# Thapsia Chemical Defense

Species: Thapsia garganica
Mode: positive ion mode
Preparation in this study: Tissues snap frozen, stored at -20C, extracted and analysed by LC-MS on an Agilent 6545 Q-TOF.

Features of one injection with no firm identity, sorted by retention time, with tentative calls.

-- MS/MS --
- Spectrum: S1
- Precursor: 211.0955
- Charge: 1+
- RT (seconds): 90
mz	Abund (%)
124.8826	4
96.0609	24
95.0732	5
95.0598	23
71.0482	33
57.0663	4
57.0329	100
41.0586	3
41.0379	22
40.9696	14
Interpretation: Tentative composition C11H15O4+. Confidence 0.71.
Peaks:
  41.0379 C3H5+
  57.0329 C3H5O+
  71.0482 C4H7O+
Candidates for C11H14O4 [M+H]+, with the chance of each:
  0.08 Propiosyringone, CCC(=O)c1cc(OC)c(O)c(OC)c1
  0.03 CCC(=O)CCC(=O)C12CC1COC2=O (in silico)
  0.89 something else

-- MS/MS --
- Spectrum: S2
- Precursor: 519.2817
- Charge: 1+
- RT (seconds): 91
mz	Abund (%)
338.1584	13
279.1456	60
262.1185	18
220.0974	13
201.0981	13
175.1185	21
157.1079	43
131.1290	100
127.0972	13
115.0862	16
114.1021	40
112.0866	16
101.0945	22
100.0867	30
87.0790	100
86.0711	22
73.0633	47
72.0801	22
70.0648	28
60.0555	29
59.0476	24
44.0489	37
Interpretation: Low-mass fragments fit 131.1290 C5H15N4+, 115.0862 C5H11N2O+, 72.0801 C4H10N+, 70.0648 C4H8N+, 44.0489 C2H6N+. Often a marker: 70.0648 (proline immonium); isomers are possible.

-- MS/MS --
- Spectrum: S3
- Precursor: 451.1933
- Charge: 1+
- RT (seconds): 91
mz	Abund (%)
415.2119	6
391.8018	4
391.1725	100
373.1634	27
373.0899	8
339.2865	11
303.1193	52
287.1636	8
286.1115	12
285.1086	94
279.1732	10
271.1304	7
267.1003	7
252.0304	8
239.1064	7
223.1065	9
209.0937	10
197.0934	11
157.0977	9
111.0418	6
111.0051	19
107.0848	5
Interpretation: Tentative composition C21H32NaO9+. A better scan would help confirm this. Confidence 0.67.
Peaks:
  107.0848 C8H11+
  111.0051 C3H4NaO3+
  111.0418 C4H8NaO2+
  197.0934 C12H14NaO+
  209.0937 C13H14NaO+
  239.1064 C16H15O2+
  271.1304 C15H20NaO3+
  279.1732 C20H23O+
  285.1086 C15H18NaO4+
  287.1636 C18H23O3+
  303.1193 C15H20NaO5+
  373.1634 C21H25O6+

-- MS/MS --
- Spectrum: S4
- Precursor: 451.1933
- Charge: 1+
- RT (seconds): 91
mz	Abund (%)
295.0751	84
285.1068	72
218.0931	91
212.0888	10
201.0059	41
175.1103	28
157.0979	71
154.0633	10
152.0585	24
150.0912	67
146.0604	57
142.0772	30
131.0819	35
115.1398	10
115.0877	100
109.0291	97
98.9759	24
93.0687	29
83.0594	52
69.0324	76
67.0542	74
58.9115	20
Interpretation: Tentative composition C21H32NaO9+. A better scan would help confirm this.

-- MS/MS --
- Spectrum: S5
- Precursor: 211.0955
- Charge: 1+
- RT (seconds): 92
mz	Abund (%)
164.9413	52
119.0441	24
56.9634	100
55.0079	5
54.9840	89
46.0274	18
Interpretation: Tentative composition C11H15O4+. A better scan would help confirm this. Some main peaks are unassigned, so the spectrum may be mixed.

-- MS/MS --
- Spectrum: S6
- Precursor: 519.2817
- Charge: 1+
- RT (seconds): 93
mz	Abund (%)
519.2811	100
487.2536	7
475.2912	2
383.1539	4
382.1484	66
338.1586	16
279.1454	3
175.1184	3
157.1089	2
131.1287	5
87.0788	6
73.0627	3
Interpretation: Mass differences fit CH4O to 487.2536. Low-mass fragments fit 131.1287 C5H15N4+. Tentative formulas, best first: C26H39N4O7+ (100% of fragment height).

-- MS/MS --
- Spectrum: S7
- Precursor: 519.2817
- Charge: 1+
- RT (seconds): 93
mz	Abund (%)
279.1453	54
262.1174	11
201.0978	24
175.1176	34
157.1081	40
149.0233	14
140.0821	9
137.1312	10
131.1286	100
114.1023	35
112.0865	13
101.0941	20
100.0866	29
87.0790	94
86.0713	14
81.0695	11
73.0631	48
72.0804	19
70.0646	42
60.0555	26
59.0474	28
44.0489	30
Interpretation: Low-mass fragments fit 137.1312 C10H17+, 131.1286 C5H15N4+, 81.0695 C6H9+, 72.0804 C4H10N+, 70.0646 C4H8N+, 44.0489 C2H6N+. Often a marker: 70.0646 (proline immonium); isomers are possible.

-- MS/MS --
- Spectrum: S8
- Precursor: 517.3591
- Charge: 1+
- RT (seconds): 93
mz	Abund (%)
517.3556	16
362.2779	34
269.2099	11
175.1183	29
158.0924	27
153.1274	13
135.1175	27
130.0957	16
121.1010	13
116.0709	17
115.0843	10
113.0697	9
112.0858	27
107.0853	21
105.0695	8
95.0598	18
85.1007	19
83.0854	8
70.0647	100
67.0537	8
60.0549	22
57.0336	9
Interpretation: Likely formula C25H48N4O7 ([M+H]+, ion C25H49N4O7+). Class: Carboxylic acids and derivatives. Confidence 0.79.
Peaks:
  57.0336 C3H5O+
  67.0537 C5H7+
  70.0647 C4H8N+
  83.0854 C6H11+
  85.1007 C6H13+
  95.0598 C5H7N2+
  105.0695 C8H9+
  107.0853 C8H11+
  112.0858 C5H10N3+
  113.0697 C5H9N2O+
  116.0709 C5H10NO2+
  121.1010 C9H13+
  153.1274 C10H17O+
  158.0924 C6H12N3O2+
  175.1183 C6H15N4O2+
  269.2099 C16H29O3+
  517.3556 C25H49N4O7+ precursor

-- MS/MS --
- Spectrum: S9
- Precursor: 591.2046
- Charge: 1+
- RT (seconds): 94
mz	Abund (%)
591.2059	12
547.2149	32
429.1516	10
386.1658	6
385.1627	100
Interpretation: Tentative composition C27H36NaO13+. This ion alone may not settle the call. Confidence 0.65.
Peaks:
  547.2149 C26H36NaO11+
  591.2059 C27H36NaO13+ precursor

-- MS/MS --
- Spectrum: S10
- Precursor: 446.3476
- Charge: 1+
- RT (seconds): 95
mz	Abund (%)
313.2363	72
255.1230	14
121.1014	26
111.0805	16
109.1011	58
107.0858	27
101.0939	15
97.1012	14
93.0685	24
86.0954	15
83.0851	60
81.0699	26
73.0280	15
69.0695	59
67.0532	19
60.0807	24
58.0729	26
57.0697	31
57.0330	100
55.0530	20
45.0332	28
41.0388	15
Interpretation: Tentative composition C24H48NO6+. Confidence 0.66.
Peaks:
  41.0388 C3H5+
  45.0332 C2H5O+
  55.0530 C4H7+
  57.0330 C3H5O+
  57.0697 C4H9+
  60.0807 C3H10N+
  67.0532 C5H7+
  69.0695 C5H9+
  73.0280 C3H5O2+
  81.0699 C6H9+
  83.0851 C6H11+
  86.0954 C5H12N+
  93.0685 C7H9+
  97.1012 C7H13+
  107.0858 C8H11+
  109.1011 C8H13+
  111.0805 C7H11O+
  121.1014 C9H13+
  313.2363 C18H33O4+
Candidates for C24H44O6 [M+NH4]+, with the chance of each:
  0.25 Sorbitan monooleate, CCCCCCCCC=CCCCCCCCC(=O)OCC(O)C1OCC(O)C1O
  0.75 something else

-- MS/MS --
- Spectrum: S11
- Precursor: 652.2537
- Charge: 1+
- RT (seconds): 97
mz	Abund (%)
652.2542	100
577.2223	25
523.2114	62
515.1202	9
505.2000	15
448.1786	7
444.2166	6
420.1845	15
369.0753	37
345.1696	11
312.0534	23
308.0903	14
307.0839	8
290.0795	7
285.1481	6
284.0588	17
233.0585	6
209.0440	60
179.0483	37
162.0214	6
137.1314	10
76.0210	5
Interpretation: Tentative composition C30H42N3O11S+. A better scan would help confirm this. Confidence 0.79.
Peaks:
  76.0210 C2H6NS+
  137.1314 C10H17+
  162.0214 C5H8NO3S+
  209.0440 C10H9O5+
  369.0753 C15H17N2O7S+
  505.2000 C25H33N2O7S+
  515.1202 C20H25N3O11S+•
  577.2223 C28H37N2O9S+
  652.2542 C30H42N3O11S+ precursor

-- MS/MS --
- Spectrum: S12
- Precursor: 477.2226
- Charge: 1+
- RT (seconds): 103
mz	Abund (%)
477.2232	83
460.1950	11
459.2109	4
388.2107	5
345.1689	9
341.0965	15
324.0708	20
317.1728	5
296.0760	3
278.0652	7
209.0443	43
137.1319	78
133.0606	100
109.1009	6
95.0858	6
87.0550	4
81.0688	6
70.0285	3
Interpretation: Tentative composition C24H33N2O8+. A better scan would help confirm this. Confidence 0.59.
Peaks:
  81.0688 C6H9+
  95.0858 C7H11+
  109.1009 C8H13+
  133.0606 C4H9N2O3+
  137.1319 C10H17+
  209.0443 C10H9O5+
  278.0652 C13H12NO6+
  317.1728 C19H25O4+
  324.0708 C14H14NO8+
  341.0965 C14H17N2O8+
  345.1689 C20H25O5+
  388.2107 C22H30NO5+
  460.1950 C24H30NO8+
  477.2232 C24H33N2O8+ precursor

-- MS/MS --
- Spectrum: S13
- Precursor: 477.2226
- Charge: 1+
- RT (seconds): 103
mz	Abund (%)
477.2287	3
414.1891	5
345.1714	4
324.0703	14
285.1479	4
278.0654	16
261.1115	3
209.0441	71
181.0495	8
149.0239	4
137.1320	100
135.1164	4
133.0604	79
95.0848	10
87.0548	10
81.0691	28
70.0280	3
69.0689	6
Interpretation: Tentative composition C24H33N2O8+. A better scan would help confirm this. Confidence 0.68.
Peaks:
  69.0689 C5H9+
  81.0691 C6H9+
  87.0548 C3H7N2O+
  95.0848 C7H11+
  133.0604 C4H9N2O3+
  137.1320 C10H17+
  181.0495 C9H9O4+
  209.0441 C10H9O5+
  278.0654 C13H12NO6+
  285.1479 C18H21O3+
  324.0703 C14H14NO8+
  414.1891 C23H28NO6+

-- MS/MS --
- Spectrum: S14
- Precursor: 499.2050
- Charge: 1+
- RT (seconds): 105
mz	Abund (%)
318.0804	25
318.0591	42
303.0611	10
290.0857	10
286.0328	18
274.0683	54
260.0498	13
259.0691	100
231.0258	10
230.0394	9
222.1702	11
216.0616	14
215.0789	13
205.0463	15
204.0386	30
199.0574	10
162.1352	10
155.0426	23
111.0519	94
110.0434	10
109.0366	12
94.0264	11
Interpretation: Likely formula C24H32N2O8 ([M+Na]+, ion C24H32N2NaO8+). This ion alone may not settle the call. Confidence 0.74.
Peaks:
  94.0264 C3H5NNaO+
  109.0366 C3H6N2NaO+
  110.0434 C2H8NO4+
  111.0519 C3H8N2NaO+
  155.0426 C4H8N2NaO3+
  199.0574 C7H12NaO5+
  204.0386 C9H9NaO4+•
  205.0463 C9H10NaO4+
  215.0789 C10H12N2NaO2+
  216.0616 C10H11NNaO3+
  222.1702 C10H24NO4+
  231.0258 C10H8NaO5+
  290.0857 C11H16NO8+
  303.0611 C14H11N2O6+
  318.0591 C15H12NO7+
  318.0804 C13H15N2NaO6+•

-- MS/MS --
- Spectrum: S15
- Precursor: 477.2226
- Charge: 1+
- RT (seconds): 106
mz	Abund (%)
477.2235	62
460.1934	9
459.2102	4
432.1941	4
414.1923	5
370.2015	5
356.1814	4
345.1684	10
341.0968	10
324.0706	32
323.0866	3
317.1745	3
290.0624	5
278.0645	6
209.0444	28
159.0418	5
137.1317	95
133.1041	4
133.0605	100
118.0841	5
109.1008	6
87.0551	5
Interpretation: Tentative composition C24H33N2O8+. A better scan would help confirm this. Confidence 0.65.
Peaks:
  87.0551 C3H7N2O+
  109.1008 C8H13+
  133.0605 C4H9N2O3+
  137.1317 C10H17+
  209.0444 C10H9O5+
  278.0645 C13H12NO6+
  324.0706 C14H14NO8+
  341.0968 C14H17N2O8+
  345.1684 C20H25O5+
  370.2015 C22H28NO4+
  460.1934 C24H30NO8+
  477.2235 C24H33N2O8+ precursor

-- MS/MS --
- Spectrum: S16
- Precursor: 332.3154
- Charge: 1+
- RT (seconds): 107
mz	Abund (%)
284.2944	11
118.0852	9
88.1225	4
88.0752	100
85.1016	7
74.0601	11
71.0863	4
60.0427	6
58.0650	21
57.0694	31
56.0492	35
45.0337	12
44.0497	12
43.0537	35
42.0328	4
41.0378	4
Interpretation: Likely formula C19H41NO3 ([M+H]+, ion C19H42NO3+). Class: Organonitrogen compounds. Confidence 0.86.
Peaks:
  42.0328 C2H4N+
  43.0537 C3H7+
  44.0497 C2H6N+
  45.0337 C2H5O+
  56.0492 C3H6N+
  57.0694 C4H9+
  58.0650 C3H8N+
  74.0601 C3H8NO+
  85.1016 C6H13+
  88.0752 C4H10NO+
  118.0852 C5H12NO2+
  284.2944 C18H38NO+
Candidates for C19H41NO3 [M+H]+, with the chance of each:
  0.16 CCCCCCCCCCCCCCC[N+]([O-])(CCO)CCO (in silico)
  0.84 something else

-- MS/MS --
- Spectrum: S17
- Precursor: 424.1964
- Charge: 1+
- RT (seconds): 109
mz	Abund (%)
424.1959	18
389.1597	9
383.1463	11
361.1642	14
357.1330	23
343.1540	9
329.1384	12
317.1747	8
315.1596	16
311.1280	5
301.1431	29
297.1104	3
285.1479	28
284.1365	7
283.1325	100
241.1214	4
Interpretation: Likely metal adduct ion. Confidence 0.78.

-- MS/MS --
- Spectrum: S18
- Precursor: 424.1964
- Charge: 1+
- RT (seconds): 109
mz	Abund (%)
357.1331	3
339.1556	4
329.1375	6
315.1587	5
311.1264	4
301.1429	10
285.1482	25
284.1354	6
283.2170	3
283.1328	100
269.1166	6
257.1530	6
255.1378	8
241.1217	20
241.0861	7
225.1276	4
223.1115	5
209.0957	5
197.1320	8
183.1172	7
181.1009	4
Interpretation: Likely metal adduct ion. Confidence 0.78.

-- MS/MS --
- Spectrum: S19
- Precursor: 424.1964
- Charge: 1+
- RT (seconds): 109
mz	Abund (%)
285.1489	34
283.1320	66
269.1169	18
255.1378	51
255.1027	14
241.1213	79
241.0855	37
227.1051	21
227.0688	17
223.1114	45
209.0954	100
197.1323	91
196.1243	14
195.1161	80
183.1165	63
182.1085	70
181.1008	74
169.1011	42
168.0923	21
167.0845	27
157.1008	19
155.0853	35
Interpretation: Probably not a sample metabolite as such: calcium adduct ion, CaC17H36O9+. Confidence 0.56.

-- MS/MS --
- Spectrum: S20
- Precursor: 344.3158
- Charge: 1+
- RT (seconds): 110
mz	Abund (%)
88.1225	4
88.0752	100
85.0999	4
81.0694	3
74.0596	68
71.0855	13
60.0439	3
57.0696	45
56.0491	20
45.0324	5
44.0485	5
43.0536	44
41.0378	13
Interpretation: Likely formula C20H41NO3 ([M+H]+, ion C20H42NO3+). Confidence 0.83.
Peaks:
  41.0378 C3H5+
  43.0536 C3H7+
  44.0485 C2H6N+
  45.0324 C2H5O+
  56.0491 C3H6N+
  57.0696 C4H9+
  71.0855 C5H11+
  74.0596 C3H8NO+
  88.0752 C4H10NO+

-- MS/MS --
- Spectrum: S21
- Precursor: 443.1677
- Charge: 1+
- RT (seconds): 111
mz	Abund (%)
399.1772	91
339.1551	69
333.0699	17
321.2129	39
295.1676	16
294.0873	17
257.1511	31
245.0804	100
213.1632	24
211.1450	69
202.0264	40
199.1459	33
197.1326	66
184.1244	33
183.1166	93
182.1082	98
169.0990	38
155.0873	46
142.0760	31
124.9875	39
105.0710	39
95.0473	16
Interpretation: Tentative composition C22H28NaO8+. A better scan would help confirm this. Confidence 0.76.
Peaks:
  95.0473 C4H8NaO+
  182.1082 C14H14+•
  183.1166 C14H15+
  184.1244 C14H16+•
  197.1326 C15H17+
  202.0264 C11H6O4+•
  213.1632 C16H21+
  245.0804 C14H13O4+
  295.1676 C20H23O2+
  339.1551 C19H24NaO4+
  399.1772 C21H28NaO6+

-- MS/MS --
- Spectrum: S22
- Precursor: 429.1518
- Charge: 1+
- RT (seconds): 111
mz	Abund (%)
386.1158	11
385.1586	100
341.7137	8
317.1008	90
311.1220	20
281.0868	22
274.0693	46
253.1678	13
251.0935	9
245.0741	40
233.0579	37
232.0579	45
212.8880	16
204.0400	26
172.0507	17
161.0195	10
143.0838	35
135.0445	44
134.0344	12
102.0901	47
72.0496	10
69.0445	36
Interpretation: Tentative composition C21H26NaO8+. A better scan would help confirm this. Confidence 0.74.
Peaks:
  135.0445 C8H7O2+
  161.0195 C7H6NaO3+
  172.0507 C11H8O2+•
  204.0400 C11H8O4+•
  232.0579 C9H12O7+•
  233.0579 C16H9O2+
  317.1008 C17H17O6+
  385.1586 C20H26NaO6+
